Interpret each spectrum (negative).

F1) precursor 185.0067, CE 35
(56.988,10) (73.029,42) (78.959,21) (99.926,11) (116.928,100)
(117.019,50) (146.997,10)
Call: The ion is C5H6NaO6-. Another ion of the same compound would help confirm this. Much of the strong signal is not assigned to this ion. The spectrum may be mixed. It comes off at 2.3 min.

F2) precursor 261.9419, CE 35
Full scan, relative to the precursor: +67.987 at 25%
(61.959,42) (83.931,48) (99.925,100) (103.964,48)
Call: Reads as inorganic or metal-containing ion. It comes off at 2.3 min.

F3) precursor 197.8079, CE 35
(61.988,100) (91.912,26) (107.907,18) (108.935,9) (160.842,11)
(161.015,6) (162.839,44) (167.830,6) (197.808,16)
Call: Reads as inorganic or metal-containing ion. A better scan would help confirm this. The spectrum may be mixed. It comes off at 2.3 min.

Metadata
Species: Vibrio cholerae
MS platform: Thermo Fusion Orbitrap
Study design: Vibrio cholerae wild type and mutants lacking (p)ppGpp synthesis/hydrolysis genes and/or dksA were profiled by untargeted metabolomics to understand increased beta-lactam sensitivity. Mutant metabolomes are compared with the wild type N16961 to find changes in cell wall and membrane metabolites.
Material: bacterial cells
Strain: N16961 background
Method: rp neg
Sample: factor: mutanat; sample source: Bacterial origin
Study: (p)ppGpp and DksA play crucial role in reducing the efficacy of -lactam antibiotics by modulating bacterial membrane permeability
